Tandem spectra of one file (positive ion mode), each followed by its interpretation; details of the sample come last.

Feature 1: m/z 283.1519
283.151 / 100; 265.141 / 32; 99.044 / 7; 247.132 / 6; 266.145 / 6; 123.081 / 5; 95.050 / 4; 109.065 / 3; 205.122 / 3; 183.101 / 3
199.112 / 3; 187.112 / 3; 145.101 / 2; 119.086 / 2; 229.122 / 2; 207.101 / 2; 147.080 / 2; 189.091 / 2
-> Ion C13H24NaO5+, likely [M+Na]+ of C13H24O5; structure open. This scan alone may not settle the call. Retention time: 2.0 min.
Assigned peaks: 95.050 C6H7O+ loss of C7H17NaO4; 99.044 C5H7O2+ loss of C8H17NaO3; 109.065 C7H9O+ loss of C6H15NaO4; 119.086 C9H11+ loss of C4H13NaO5; 145.101 C11H13+ loss of C2H11NaO5; 147.080 C10H11O+ loss of C3H13NaO4; 183.101 C10H15O3+ loss of C3H9NaO2; 187.112 C13H15O+ loss of H9NaO4; 205.122 C13H17O2+ loss of H7NaO3; 265.141 C13H22NaO4+ loss of H2O; 283.151 precursor

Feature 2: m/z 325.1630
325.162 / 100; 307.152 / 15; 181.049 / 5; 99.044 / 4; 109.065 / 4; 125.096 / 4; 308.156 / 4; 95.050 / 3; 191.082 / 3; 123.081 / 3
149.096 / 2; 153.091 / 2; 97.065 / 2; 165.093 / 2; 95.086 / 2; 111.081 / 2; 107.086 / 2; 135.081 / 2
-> Tentative composition C15H26NaO6+. This scan alone may not settle the call. Retention time: 2.0 min.
Assigned peaks: 95.050 C6H7O+; 95.086 C7H11+; 97.065 C6H9O+; 99.044 C5H7O2+; 107.086 C8H11+; 109.065 C7H9O+; 111.081 C7H11O+; 307.152 C15H24NaO5+ loss of H2O; 325.162 precursor

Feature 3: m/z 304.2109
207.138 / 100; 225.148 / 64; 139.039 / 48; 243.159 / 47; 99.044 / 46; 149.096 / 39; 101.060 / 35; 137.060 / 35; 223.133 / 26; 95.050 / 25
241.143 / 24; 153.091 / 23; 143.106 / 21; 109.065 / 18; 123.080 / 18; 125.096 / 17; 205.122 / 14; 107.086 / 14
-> Ion C15H30NO5+, likely [M+NH4]+ of C15H26O5; structure open. This scan alone may not settle the call. Retention time: 2.1 min.
Assigned peaks: 95.050 C6H7O+; 99.044 C5H7O2+; 101.060 C5H9O2+; 107.086 C8H11+ loss of C7H19NO5; 109.065 C7H9O+ loss of C8H21NO4; 137.060 C8H9O2+ loss of C7H21NO3; 139.039 C7H7O3+ loss of C8H23NO2; 143.106 C8H15O2+ loss of C7H15NO3; 205.122 C13H17O2+ loss of C2H13NO3; 207.138 C13H19O2+ loss of C2H11NO3; 223.133 C13H19O3+ loss of C2H11NO2; 225.148 C13H21O3+ loss of C2H9NO2; 241.143 C13H21O4+ loss of C2H9NO; 243.159 C13H23O4+ loss of C2H7NO

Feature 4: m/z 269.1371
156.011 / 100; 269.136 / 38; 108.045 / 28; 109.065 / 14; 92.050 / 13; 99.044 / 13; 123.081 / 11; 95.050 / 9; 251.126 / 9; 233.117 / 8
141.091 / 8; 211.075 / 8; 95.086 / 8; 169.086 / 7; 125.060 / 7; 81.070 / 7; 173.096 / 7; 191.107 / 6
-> Tentative composition C14H21O5+. This scan alone may not settle the call. Some main peaks are unassigned, so the spectrum may be mixed. Retention time: 2.1 min.

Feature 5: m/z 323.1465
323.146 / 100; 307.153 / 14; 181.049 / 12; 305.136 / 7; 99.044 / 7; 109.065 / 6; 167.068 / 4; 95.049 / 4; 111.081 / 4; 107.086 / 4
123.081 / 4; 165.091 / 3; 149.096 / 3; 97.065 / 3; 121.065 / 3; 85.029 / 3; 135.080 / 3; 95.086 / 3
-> Tentative composition C15H24NaO6+. This scan alone may not settle the call. Retention time: 2.1 min.
Assigned peaks: 85.029 C4H5O2+; 95.049 C6H7O+; 95.086 C7H11+; 97.065 C6H9O+; 99.044 C5H7O2+; 107.086 C8H11+; 109.065 C7H9O+; 111.081 C7H11O+; 121.065 C8H9O+; 165.091 C10H13O2+ loss of C5H11NaO4; 167.068 C7H12NaO3+ loss of C8H12O3; 181.049 C9H9O4+ loss of C6H15NaO2; 305.136 C15H22NaO5+ loss of H2O; 323.146 precursor

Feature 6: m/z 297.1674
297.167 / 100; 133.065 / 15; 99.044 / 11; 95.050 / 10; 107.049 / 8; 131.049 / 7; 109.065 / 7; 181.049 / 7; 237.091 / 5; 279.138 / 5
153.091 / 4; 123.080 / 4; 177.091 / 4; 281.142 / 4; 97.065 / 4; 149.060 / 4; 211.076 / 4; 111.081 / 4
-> Tentative composition C14H26NaO5+. This spectrum alone may not be enough to confirm it. Retention time: 2.1 min.
Assigned peaks: 95.050 C6H7O+; 97.065 C6H9O+; 99.044 C5H7O2+ loss of C9H19NaO3; 107.049 C7H7O+ loss of C7H19NaO4; 109.065 C7H9O+ loss of C7H17NaO4; 111.081 C7H11O+ loss of C7H15NaO4; 131.049 C9H7O+ loss of C5H19NaO4; 133.065 C9H9O+ loss of C5H17NaO4; 149.060 C9H9O2+ loss of C5H17NaO3; 177.091 C11H13O2+ loss of C3H13NaO3; 297.167 precursor

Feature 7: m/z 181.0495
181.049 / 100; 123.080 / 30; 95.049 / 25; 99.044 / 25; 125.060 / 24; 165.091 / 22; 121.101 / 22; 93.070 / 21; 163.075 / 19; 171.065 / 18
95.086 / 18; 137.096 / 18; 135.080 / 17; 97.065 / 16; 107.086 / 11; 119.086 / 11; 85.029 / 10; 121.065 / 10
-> The ion is C9H9O4+. Retention time: 2.1 min.

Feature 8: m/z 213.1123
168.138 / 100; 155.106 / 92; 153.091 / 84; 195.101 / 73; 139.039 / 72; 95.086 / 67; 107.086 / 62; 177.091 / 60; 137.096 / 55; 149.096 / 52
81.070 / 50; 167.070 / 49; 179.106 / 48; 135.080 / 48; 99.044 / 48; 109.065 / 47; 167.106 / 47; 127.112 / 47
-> Ion C11H17O4+, likely [M+H]+ of C11H16O4; structure open. Retention time: 2.1 min.
Assigned peaks: 81.070 C6H9+ loss of C5H8O4; 95.086 C7H11+ loss of C4H6O4; 99.044 C5H7O2+ loss of C6H10O2; 107.086 C8H11+ loss of C3H6O4; 109.065 C7H9O+ loss of C4H8O3; 127.112 C8H15O+ loss of C3H2O3; 137.096 C9H13O+ loss of C2H4O3; 139.039 C7H7O3+ loss of C4H10O; 155.106 C9H15O2+ loss of C2H2O2; 167.070 C9H11O3+ loss of C2H6O; 167.106 C10H15O2+ loss of CH2O2; 177.091 C11H13O2+ loss of 2 H2O; 195.101 C11H15O3+ loss of H2O

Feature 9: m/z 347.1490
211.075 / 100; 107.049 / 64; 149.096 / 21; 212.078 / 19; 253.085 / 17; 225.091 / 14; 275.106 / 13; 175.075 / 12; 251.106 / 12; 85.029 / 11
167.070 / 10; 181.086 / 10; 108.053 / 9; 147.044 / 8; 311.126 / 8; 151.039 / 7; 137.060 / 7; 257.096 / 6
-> Tentatively Oc1ccc2cc1-c1cc(ccc1O)CC(O)C(O)CC(O)C(O)C2 or a related isomer (C19H22O6, [M+H]+). Retention time: 2.2 min.
Assigned peaks: 85.029 C4H5O2+; 107.049 C7H7O+; 137.060 C8H9O2+; 147.044 C9H7O2+; 151.039 C8H7O3+ loss of C11H16O3; 167.070 C9H11O3+ loss of C10H12O3; 175.075 C11H11O2+ loss of C8H12O4; 181.086 C10H13O3+ loss of C9H10O3; 211.075 C14H11O2+ loss of C5H12O4; 225.091 C15H13O2+ loss of C4H10O4; 251.106 C17H15O2+ loss of C2H8O4; 253.085 C16H13O3+ loss of C3H10O3; 257.096 C19H13O+ loss of H10O5; 275.106 C19H15O2+ loss of H8O4
Possible structures for C19H22O6 [M+H]+ (probability): Oc1ccc2cc1-c1cc(ccc1O)CC(O)C(O)CC(O)C(O)C2 35%; Oc1ccc2cc1-c1cc(ccc1O)CC(O)C(O)C(O)CC(O)C2 10%; something else 55%

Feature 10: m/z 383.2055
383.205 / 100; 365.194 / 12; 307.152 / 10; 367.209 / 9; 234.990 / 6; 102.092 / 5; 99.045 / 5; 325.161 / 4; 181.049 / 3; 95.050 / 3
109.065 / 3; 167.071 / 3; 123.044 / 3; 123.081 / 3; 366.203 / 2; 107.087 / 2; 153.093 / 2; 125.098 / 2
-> Tentative composition C20H31O7+. This scan alone may not settle the call. Retention time: 2.2 min.

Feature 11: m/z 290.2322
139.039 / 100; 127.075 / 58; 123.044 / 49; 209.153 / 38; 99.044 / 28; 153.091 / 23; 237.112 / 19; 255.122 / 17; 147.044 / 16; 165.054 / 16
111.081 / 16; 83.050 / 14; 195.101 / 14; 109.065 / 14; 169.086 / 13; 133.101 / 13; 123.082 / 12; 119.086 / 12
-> Tentative composition C15H32NO4+. This scan alone may not settle the call. Retention time: 2.2 min.
Assigned peaks: 83.050 C5H7O+; 99.044 C5H7O2+ loss of C10H25NO2; 109.065 C7H9O+ loss of C8H23NO3; 111.081 C7H11O+ loss of C8H21NO3; 119.086 C9H11+ loss of C6H21NO4; 123.044 C7H7O2+ loss of C8H25NO2; 127.075 C7H11O2+ loss of C8H21NO2; 209.153 C13H21O2+ loss of C2H11NO2

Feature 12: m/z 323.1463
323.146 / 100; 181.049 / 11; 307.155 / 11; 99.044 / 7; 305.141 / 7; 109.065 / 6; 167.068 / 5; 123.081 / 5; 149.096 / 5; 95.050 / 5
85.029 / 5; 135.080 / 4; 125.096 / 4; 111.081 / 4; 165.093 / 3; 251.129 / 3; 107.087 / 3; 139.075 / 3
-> Tentative composition C15H24NaO6+. This scan alone may not settle the call. Retention time: 2.2 min.
Assigned peaks: 85.029 C4H5O2+; 95.050 C6H7O+; 99.044 C5H7O2+; 109.065 C7H9O+; 111.081 C7H11O+; 139.075 C8H11O2+ loss of C7H13NaO4; 167.068 C7H12NaO3+ loss of C8H12O3; 181.049 C9H9O4+ loss of C6H15NaO2; 323.146 precursor

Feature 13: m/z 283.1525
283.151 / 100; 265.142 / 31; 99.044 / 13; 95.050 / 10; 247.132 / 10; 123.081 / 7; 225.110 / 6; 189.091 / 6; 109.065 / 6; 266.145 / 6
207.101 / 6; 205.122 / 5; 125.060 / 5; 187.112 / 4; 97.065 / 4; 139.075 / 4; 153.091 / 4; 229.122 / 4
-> Losses from the precursor: H2O to 265.142, 2 H2O to 247.132, 3 H2O to 229.122. Small ions: 125.060 C7H9O2+, 109.065 C7H9O+, 99.044 C5H7O2+, 97.065 C6H9O+, 95.050 C6H7O+. Retention time: 2.2 min.

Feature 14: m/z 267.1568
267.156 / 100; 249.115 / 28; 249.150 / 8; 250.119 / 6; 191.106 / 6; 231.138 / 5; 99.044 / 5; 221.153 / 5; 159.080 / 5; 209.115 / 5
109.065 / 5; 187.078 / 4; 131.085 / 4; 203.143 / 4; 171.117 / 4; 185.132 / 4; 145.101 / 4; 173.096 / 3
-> Tentative composition C13H24NaO4+. Another ion of the same compound would help confirm this. Retention time: 2.2 min.

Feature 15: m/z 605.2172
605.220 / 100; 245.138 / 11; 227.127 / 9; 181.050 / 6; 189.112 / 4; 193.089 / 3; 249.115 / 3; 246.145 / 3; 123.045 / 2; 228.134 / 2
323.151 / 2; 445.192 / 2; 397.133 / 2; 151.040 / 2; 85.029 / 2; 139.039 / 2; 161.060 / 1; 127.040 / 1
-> Tentatively Lyoniresinol 9'-glucoside, COc1cc(C2c3c(cc(OC)c(O)c3OC)CC(CO)C2COC2OC(CO)C(O)C(O)C2O)cc(OC)c1O or a related isomer (C28H38O13, [M+Na]+). This scan alone may not settle the call. Retention time: 2.2 min.
Assigned peaks: 139.039 C7H7O3+; 161.060 C10H9O2+; 181.050 C9H9O4+; 189.112 C9H17O4+; 227.127 C12H19O4+; 245.138 C12H21O5+; 445.192 C17H33O13+ loss of C11H5Na; 605.220 precursor
Possible structures for C28H38O13 [M+Na]+ (probability): Lyoniresinol 9'-glucoside, COc1cc(C2c3c(cc(OC)c(O)c3OC)CC(CO)C2COC2OC(CO)C(O)C(O)C2O)cc(OC)c1O 61%; Lyoniresinol 9-glucoside, COc1cc(C2c3c(cc(OC)c(O)c3OC)CC(COC3OC(CO)C(O)C(O)C3O)C2CO)cc(OC)c1O 7%; something else 32%

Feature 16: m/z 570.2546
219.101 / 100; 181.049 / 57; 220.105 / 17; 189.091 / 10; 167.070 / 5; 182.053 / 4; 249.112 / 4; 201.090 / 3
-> Tentatively 5'-Methoxyisolariciresinol 3alpha-O-beta-glucopyranoside, COc1cc2c(cc1O)C(c1cc(OC)c(O)c(OC)c1)C(COC1OC(CO)C(O)C(O)C1O)C(CO)C2 or a related isomer (C27H36O12, [M+NH4]+). Retention time: 2.3 min.
Assigned peaks: 167.070 C9H11O3+; 181.049 C9H9O4+; 189.091 C12H13O2+; 219.101 C13H15O3+
Possible structures for C27H36O12 [M+NH4]+ (probability): 5'-Methoxyisolariciresinol 3alpha-O-beta-glucopyranoside, COc1cc2c(cc1O)C(c1cc(OC)c(O)c(OC)c1)C(COC1OC(CO)C(O)C(O)C1O)C(CO)C2 17%; Lyoniside, COc1cc(C2c3c(cc(OC)c(O)c3OC)CC(CO)C2COC2OCC(O)C(O)C2O)cc(OC)c1O 13%; something else 70%

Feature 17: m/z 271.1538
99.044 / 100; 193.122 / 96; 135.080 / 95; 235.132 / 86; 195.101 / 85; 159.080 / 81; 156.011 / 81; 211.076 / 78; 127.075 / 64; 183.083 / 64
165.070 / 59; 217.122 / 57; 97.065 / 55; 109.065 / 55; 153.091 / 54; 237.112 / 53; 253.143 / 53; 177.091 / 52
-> Ion C14H23O5+, likely [M+H]+ of C14H22O5; structure open. Retention time: 2.3 min.
Assigned peaks: 97.065 C6H9O+ loss of C8H14O4; 99.044 C5H7O2+ loss of C9H16O3; 109.065 C7H9O+ loss of C7H14O4; 127.075 C7H11O2+ loss of C7H12O3; 159.080 C11H11O+ loss of C3H12O4; 177.091 C11H13O2+ loss of C3H10O3; 193.122 C12H17O2+ loss of C2H6O3; 195.101 C11H15O3+ loss of C3H8O2; 217.122 C14H17O2+ loss of 3 H2O; 235.132 C14H19O3+ loss of 2 H2O; 237.112 C13H17O4+ loss of CH6O; 253.143 C14H21O4+ loss of H2O

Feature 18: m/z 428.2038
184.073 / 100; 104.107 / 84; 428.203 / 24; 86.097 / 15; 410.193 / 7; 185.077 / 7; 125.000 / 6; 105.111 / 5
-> Likely the lipid LPC 9:1;O2 (C17H34NO9P, [M+H]+). Retention time: 2.3 min.
Assigned peaks: 86.097 C5H12N+; 104.107 C5H14NO+; 125.000 C2H6O4P+; 184.073 C5H15NO4P+; 410.193 C17H33NO8P+ loss of H2O; 428.203 precursor

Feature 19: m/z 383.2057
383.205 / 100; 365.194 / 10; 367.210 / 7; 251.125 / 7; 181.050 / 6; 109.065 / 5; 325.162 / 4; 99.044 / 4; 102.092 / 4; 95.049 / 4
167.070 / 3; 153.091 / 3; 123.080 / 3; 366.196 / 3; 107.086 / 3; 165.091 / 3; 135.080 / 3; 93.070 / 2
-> Tentative composition C20H31O7+. Retention time: 2.3 min.

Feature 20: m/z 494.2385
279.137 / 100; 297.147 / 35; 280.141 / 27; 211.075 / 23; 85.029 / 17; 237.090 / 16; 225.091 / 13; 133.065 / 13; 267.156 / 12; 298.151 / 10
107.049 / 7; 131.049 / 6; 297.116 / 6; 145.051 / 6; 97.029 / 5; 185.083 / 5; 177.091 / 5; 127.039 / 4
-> Ion C25H36NO9+, likely [M+NH4]+ of C25H32O9; structure open. Retention time: 2.3 min.

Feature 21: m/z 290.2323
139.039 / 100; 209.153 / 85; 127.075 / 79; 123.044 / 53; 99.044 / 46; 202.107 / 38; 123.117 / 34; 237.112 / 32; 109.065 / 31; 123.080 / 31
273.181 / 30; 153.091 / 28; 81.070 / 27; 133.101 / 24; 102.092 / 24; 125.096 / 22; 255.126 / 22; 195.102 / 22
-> Ion C15H32NO4+, likely [M+H]+ of C15H31NO4; structure open. This scan alone may not settle the call. Retention time: 2.3 min.
Assigned peaks: 81.070 C6H9+; 99.044 C5H7O2+ loss of C10H25NO2; 102.092 C5H12NO+ loss of C10H20O3; 109.065 C7H9O+ loss of C8H23NO3; 123.044 C7H7O2+ loss of C8H25NO2; 123.117 C9H15+ loss of C6H17NO4; 127.075 C7H11O2+ loss of C8H21NO2; 209.153 C13H21O2+ loss of C2H11NO2

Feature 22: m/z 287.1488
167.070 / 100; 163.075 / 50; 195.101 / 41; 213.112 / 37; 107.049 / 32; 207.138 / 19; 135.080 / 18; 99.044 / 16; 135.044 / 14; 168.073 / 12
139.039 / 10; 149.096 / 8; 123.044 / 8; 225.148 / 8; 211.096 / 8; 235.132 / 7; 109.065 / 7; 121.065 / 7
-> Ion C14H23O6+, likely [M+H]+ of C14H22O6; structure open. Retention time: 2.3 min.
Assigned peaks: 99.044 C5H7O2+ loss of C9H16O4; 107.049 C7H7O+ loss of C7H16O5; 109.065 C7H9O+ loss of C7H14O5; 121.065 C8H9O+ loss of C6H14O5; 123.044 C7H7O2+ loss of C7H16O4; 135.044 C8H7O2+ loss of C6H16O4; 139.039 C7H7O3+ loss of C7H16O3; 167.070 C9H11O3+ loss of C5H12O3; 195.101 C11H15O3+ loss of C3H8O3; 207.138 C13H19O2+ loss of CH4O4; 211.096 C11H15O4+ loss of C3H8O2; 213.112 C11H17O4+ loss of C3H6O2; 225.148 C13H21O3+ loss of CH2O3
Possible structures for C14H22O6 [M+H]+ (probability): COc1cc(CCCO)cc(OC)c1OC(CO)CO 14%; something else 86%

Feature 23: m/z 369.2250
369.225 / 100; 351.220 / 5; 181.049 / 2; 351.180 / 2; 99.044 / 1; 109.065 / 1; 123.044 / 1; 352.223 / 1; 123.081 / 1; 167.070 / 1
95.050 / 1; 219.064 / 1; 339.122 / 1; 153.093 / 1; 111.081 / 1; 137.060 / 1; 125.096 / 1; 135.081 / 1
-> Small ions: 123.044 C7H7O2+, 111.081 C7H11O+, 109.065 C7H9O+, 99.044 C5H7O2+, 95.050 C6H7O+. Retention time: 2.3 min.

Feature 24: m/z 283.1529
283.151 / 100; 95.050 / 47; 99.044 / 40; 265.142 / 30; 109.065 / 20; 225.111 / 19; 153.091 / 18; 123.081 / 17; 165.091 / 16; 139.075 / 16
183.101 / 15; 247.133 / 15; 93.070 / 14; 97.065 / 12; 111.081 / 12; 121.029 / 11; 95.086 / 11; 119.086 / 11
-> Losses from the precursor: H2O to 265.142, 2 H2O to 247.133. Small ions: 119.086 C9H11+, 111.081 C7H11O+, 109.065 C7H9O+, 99.044 C5H7O2+, 97.065 C6H9O+, 95.086 C7H11+, 95.050 C6H7O+, 93.070 C7H9+. Retention time: 2.3 min.

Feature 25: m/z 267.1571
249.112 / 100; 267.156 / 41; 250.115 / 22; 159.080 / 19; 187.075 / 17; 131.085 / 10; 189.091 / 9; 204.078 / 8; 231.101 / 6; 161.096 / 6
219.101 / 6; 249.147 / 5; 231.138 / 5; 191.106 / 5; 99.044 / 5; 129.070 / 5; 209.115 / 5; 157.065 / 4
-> Small ions: 131.085 C10H11+, 99.044 C5H7O2+. Retention time: 2.3 min.

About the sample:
Study organism: Bike
MS platform: Q Exactive
Preparation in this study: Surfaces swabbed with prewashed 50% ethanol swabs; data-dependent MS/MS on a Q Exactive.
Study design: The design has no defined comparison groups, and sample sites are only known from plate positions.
Material: swab of bike, helmet or lock surface
Extract: 50% ethanol swab
Setting: bike and helmet surfaces
Project: Wide MS Course Human Habitat Group 1
